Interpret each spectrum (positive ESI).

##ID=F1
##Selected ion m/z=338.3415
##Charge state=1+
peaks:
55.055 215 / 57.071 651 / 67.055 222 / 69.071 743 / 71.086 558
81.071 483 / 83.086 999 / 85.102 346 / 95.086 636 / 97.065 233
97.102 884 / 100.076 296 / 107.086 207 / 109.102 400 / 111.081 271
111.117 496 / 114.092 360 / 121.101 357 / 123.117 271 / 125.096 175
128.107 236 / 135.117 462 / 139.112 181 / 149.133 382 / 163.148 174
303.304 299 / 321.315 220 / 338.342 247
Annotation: Tentatively the lipid FA 22:1 amide (C22H43NO, [M+H]+). RT = 1.2 min.
Peaks: 338.342 C22H44NO+ precursor; 163.148 C12H19+ (loss of C10H25NO); 149.133 C11H17+ (loss of C11H27NO); 139.112 C9H15O+ (loss of C13H29N); 135.117 C10H15+; 128.107 C7H14NO+; 125.096 C8H13O+; 123.117 C9H15+; 121.101 C9H13+; 114.092 C6H12NO+; 111.117 C8H15+; 111.081 C7H11O+; 109.102 C8H13+; 107.086 C8H11+; 100.076 C5H10NO+; 97.102 C7H13+; 97.065 C6H9O+; 95.086 C7H11+; 85.102 C6H13+; 83.086 C6H11+; 81.071 C6H9+; 71.086 C5H11+; 69.071 C5H9+; 67.055 C5H7+; 57.071 C4H9+; 55.055 C4H7+

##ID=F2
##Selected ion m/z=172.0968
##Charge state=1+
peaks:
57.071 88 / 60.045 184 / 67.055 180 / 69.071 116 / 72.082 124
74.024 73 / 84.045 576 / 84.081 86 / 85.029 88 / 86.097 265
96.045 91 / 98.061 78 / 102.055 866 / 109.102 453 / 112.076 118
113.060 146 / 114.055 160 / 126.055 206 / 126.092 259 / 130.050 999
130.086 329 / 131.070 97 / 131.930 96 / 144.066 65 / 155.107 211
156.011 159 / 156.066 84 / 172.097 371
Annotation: Ion C8H14NO3+, likely [M+H]+ of C8H13NO3; structure open. RT = 1.2 min.
Peaks: 172.097 C8H14NO3+ precursor; 156.066 C7H10NO3+ (loss of CH4); 144.066 C6H10NO3+ (loss of C2H4); 131.070 C6H11O3+ (loss of C2H3N); 130.086 C6H12NO2+ (loss of C2H2O); 130.050 C5H8NO3+ (loss of C3H6); 126.092 C7H12NO+ (loss of CH2O2); 126.055 C6H8NO2+ (loss of C2H6O); 114.055 C5H8NO2+ (loss of C3H6O); 113.060 C6H9O2+ (loss of C2H5NO); 112.076 C6H10NO+ (loss of C2H4O2); 102.055 C4H8NO2+ (loss of C4H6O); 98.061 C5H8NO+ (loss of C3H6O2); 96.045 C5H6NO+ (loss of C3H8O2); 86.097 C5H12N+ (loss of C3H2O3); 85.029 C4H5O2+ (loss of C4H9NO); 84.081 C5H10N+ (loss of C3H4O3); 84.045 C4H6NO+ (loss of C4H8O2); 74.024 C2H4NO2+ (loss of C6H10O); 72.082 C4H10N+ (loss of C4H4O3); 69.071 C5H9+ (loss of C3H5NO3); 67.055 C5H7+ (loss of C3H7NO3); 60.045 C2H6NO+ (loss of C6H8O2); 57.071 C4H9+ (loss of C4H5NO3)

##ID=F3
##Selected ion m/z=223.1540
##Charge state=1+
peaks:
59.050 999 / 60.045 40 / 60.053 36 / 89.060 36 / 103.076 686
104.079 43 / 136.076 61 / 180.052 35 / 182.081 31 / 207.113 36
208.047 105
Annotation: Tentatively Tetraglyme, COCCOCCOCCOCCOC (C10H22O5, [M+H]+). This ion alone may not settle the call. RT = 1.3 min.
Peaks: 103.076 C5H11O2+ (loss of C5H12O3); 59.050 C3H7O+ (loss of C7H16O4)

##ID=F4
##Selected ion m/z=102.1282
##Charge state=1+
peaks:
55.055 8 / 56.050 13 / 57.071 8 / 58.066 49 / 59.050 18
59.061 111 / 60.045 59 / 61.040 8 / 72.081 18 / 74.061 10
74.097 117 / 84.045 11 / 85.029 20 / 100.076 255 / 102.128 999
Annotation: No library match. Formula: undetermined. Mass differences fit C2H4 to 74.097. Fragments with one fitting formula: 72.081 C4H10N+. RT = 1.3 min

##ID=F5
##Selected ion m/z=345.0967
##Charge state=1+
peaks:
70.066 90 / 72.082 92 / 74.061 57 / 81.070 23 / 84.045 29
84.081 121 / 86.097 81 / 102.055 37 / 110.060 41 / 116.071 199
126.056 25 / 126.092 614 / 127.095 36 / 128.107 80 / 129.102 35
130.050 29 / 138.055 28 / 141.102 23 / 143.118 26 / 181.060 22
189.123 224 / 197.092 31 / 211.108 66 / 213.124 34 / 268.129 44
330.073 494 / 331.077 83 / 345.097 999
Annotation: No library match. Formula: undetermined. Fragments with one fitting formula: 128.107 C7H14NO+, 126.092 C7H12NO+, 116.071 C5H10NO2+, 110.060 C6H8NO+, 102.055 C4H8NO2+, 86.097 C5H12N+, 84.081 C5H10N+. Commonly read as 84.081 (lysine or pipecolate immonium), though other structures fit. RT = 1.4 min

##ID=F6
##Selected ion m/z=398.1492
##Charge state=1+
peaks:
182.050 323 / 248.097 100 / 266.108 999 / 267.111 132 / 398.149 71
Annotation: Tentatively 2-Methylthioribosyl-trans-zeatin, CSc1nc(NCC=C(C)CO)c2ncn(C3OC(CO)C(O)C3O)c2n1 (C16H23N5O5S, [M+H]+). RT = 1.4 min.
Peaks: 398.149 C16H24N5O5S+ precursor; 266.108 C11H16N5OS+ (loss of C5H8O4)
Chance of each structure for C16H23N5O5S [M+H]+: 2-Methylthioribosyl-trans-zeatin, CSc1nc(NCC=C(C)CO)c2ncn(C3OC(CO)C(O)C3O)c2n1, p=0.70; none of these, p=0.30

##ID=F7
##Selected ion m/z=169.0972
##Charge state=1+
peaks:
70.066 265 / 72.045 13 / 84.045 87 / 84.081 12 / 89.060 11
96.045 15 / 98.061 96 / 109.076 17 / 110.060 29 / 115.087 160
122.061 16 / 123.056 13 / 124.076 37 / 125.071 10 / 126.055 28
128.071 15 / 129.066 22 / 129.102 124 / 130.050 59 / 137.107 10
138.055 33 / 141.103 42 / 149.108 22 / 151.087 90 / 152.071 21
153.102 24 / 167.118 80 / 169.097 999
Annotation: Ion C8H13N2O2+, likely [M+H]+ of C8H12N2O2; structure open. RT = 1.4 min.
Peaks: 169.097 C8H13N2O2+ precursor; 152.071 C8H10NO2+ (loss of NH3); 151.087 C8H11N2O+ (loss of H2O); 141.103 C7H13N2O+ (loss of CO); 138.055 C7H8NO2+ (loss of CH5N); 129.066 C5H9N2O2+ (loss of C3H4); 128.071 C6H10NO2+ (loss of C2H3N); 126.055 C6H8NO2+ (loss of C2H5N); 124.076 C7H10NO+ (loss of CH3NO); 123.056 C6H7N2O+ (loss of C2H6O); 122.061 C7H8NO+ (loss of CH5NO); 115.087 C5H11N2O+ (loss of C3H2O); 110.060 C6H8NO+ (loss of C2H5NO); 109.076 C6H9N2+ (loss of C2H4O2); 98.061 C5H8NO+ (loss of C3H5NO); 96.045 C5H6NO+ (loss of C3H7NO); 84.081 C5H10N+ (loss of C3H3NO2); 84.045 C4H6NO+ (loss of C4H7NO); 72.045 C3H6NO+ (loss of C5H7NO); 70.066 C4H8N+ (loss of C4H5NO2)
Chance of each structure for C8H12N2O2 [M+H]+: Cyclo(-Ala-Pro), CC1N=C(O)C2CCCN2C1=O, p=0.26; N-prop-2-enoylpyrrolidine-2-carboxamide, C=CC(=O)NC(=O)C1CCCN1, p=0.14; none of these, p=0.60

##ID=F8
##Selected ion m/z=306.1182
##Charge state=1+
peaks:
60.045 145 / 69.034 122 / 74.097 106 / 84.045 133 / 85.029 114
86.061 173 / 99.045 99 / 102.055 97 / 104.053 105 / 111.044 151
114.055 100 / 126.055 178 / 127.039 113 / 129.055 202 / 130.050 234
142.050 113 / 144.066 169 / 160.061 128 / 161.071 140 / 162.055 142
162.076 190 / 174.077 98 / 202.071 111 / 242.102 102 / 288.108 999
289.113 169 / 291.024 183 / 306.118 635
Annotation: Ion formula C12H20NO8+; adduct and structure open. RT = 1.5 min.
Peaks: 306.118 C12H20NO8+ precursor; 242.102 C11H16NO5+ (loss of CH2O2 + H2O); 202.071 C8H12NO5+ (loss of C4H8O3); 174.077 C7H12NO4+ (loss of C5H8O4); 162.076 C6H12NO4+ (loss of C6H8O4); 162.055 C9H8NO2+ (loss of C3H12O6); 160.061 C6H10NO4+ (loss of C6H10O4); 144.066 C6H10NO3+ (loss of C6H10O5); 142.050 C6H8NO3+ (loss of C6H12O5); 130.050 C5H8NO3+ (loss of C7H12O5); 129.055 C6H9O3+ (loss of C6H11NO5); 127.039 C6H7O3+ (loss of C6H13NO5); 126.055 C6H8NO2+ (loss of C6H12O6); 114.055 C5H8NO2+ (loss of C7H12O6); 111.044 C6H7O2+ (loss of C6H13NO6); 102.055 C4H8NO2+; 99.045 C5H7O2+; 86.061 C4H8NO+; 85.029 C4H5O2+; 84.045 C4H6NO+; 74.097 C4H12N+; 69.034 C4H5O+; 60.045 C2H6NO+

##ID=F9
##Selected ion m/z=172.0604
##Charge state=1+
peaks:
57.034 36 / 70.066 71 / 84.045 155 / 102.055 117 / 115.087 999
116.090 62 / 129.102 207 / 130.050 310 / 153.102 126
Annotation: Ion C7H10NO4+, likely [M+H]+ of C7H9NO4; structure open. Some main peaks are unassigned, so the spectrum may be mixed. RT = 1.5 min

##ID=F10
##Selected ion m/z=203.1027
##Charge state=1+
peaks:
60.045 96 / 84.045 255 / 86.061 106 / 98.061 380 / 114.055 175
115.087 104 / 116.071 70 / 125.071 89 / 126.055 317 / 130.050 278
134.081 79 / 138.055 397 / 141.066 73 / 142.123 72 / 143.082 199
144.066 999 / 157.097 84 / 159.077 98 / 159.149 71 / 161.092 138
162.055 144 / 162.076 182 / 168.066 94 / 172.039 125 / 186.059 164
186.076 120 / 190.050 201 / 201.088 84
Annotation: Ion C8H15N2O4+, likely [M+H]+ of C8H14N2O4; structure open. RT = 1.5 min.
Peaks: 186.076 C8H12NO4+ (loss of NH3); 168.066 C8H10NO3+ (loss of H2O + NH3); 162.076 C6H12NO4+ (loss of C2H3N); 161.092 C6H13N2O3+ (loss of C2H2O); 159.077 C6H11N2O3+ (loss of C2H4O); 157.097 C7H13N2O2+ (loss of CH2O2); 144.066 C6H10NO3+ (loss of C2H5NO); 143.082 C6H11N2O2+ (loss of C2H4O2); 141.066 C6H9N2O2+ (loss of C2H6O2); 138.055 C7H8NO2+ (loss of CH7NO2); 134.081 C5H12NO3+ (loss of C3H3NO); 130.050 C5H8NO3+ (loss of C3H7NO); 126.055 C6H8NO2+ (loss of C2H7NO2); 125.071 C6H9N2O+ (loss of C2H6O3); 116.071 C5H10NO2+ (loss of C3H5NO2); 115.087 C5H11N2O+ (loss of C3H4O3); 114.055 C5H8NO2+ (loss of C3H7NO2); 98.061 C5H8NO+ (loss of C3H7NO3); 86.061 C4H8NO+ (loss of C4H7NO3); 84.045 C4H6NO+ (loss of C4H9NO3); 60.045 C2H6NO+ (loss of C6H9NO3)

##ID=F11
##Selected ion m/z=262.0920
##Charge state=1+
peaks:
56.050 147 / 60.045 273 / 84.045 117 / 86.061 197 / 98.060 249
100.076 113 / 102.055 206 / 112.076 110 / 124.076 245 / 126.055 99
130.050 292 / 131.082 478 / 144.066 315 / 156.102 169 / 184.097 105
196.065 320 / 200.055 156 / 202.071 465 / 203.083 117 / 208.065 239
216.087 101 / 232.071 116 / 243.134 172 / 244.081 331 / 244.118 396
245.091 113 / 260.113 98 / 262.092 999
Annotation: Ion formula C10H16NO7+; adduct and structure open. RT = 1.5 min.
Peaks: 262.092 C10H16NO7+ precursor; 245.091 C10H15NO6+•; 244.081 C10H14NO6+ (loss of H2O); 216.087 C9H14NO5+ (loss of CH2O2); 202.071 C8H12NO5+ (loss of C2H4O2); 200.055 C8H10NO5+ (loss of C2H6O2); 184.097 C9H14NO3+ (loss of CH2O4); 156.102 C8H14NO2+ (loss of C2H2O5); 144.066 C6H10NO3+ (loss of C4H6O4); 130.050 C5H8NO3+ (loss of C5H8O4); 126.055 C6H8NO2+ (loss of C4H8O5); 124.076 C7H10NO+ (loss of C3H6O6); 112.076 C6H10NO+ (loss of C4H6O6); 102.055 C4H8NO2+ (loss of C6H8O5); 100.076 C5H10NO+ (loss of C5H6O6); 98.060 C5H8NO+ (loss of C5H8O6); 86.061 C4H8NO+ (loss of C6H8O6); 84.045 C4H6NO+ (loss of C6H10O6); 60.045 C2H6NO+; 56.050 C3H6N+

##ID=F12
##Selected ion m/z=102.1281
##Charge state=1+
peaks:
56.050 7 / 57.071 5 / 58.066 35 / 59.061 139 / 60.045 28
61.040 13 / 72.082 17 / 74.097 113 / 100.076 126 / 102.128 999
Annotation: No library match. Formula: undetermined. Mass differences fit C2H4 to 74.097. RT = 1.6 min

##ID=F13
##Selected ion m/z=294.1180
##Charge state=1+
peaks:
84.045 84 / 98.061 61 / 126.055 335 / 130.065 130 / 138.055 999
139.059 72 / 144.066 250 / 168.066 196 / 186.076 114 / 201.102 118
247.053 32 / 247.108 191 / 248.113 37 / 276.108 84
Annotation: Likely N-Acetylmuramic Acid, CC(=O)NC1C(O)OC(CO)C(O)C1OC(C)C(=O)O or a close isomer (C11H19NO8, [M+H]+). RT = 1.6 min.
Peaks: 276.108 C11H18NO7+ (loss of H2O); 186.076 C8H12NO4+ (loss of C3H8O4); 168.066 C8H10NO3+ (loss of C3H10O5); 144.066 C6H10NO3+ (loss of C5H10O5); 138.055 C7H8NO2+ (loss of C4H12O6); 130.065 C9H8N+ (loss of C2H12O8); 126.055 C6H8NO2+ (loss of C5H12O6); 98.061 C5H8NO+ (loss of C6H12O7); 84.045 C4H6NO+
Chance of each structure for C11H19NO8 [M+H]+: N-Acetylmuramic Acid, CC(=O)NC1C(O)OC(CO)C(O)C1OC(C)C(=O)O, p=0.45; none of these, p=0.55

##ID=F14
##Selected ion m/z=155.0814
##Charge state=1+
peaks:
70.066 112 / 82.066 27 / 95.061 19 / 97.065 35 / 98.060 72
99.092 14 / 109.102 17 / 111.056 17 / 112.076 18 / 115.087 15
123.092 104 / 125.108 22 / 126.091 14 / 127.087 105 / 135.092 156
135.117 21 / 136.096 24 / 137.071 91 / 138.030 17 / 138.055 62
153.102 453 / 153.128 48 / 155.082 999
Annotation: Best ion formula, uncertain: C7H11N2O2+. RT = 1.6 min

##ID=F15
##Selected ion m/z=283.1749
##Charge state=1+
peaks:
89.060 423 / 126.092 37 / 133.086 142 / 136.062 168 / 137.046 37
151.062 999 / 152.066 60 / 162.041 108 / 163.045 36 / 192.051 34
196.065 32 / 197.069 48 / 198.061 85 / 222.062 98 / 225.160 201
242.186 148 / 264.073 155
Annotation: Best ion formula, uncertain: C12H27O7+. This ion alone may not settle the call. RT = 1.6 min.
Peaks: 151.062 C5H11O5+ (loss of C7H16O2); 133.086 C6H13O3+ (loss of C6H14O4); 89.060 C4H9O2+ (loss of C8H18O5)

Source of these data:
Source: Streptomyces nojiriensis
MS platform: Q Exactive HF
Run details: genome: CP071139; genotype: wild type; material: culture extract; strain: JCM 3382
Title: LC-MS/MS analaysis of Streptomyces nojiriensis JCM 3382 for secondary metabolite screening
MassIVE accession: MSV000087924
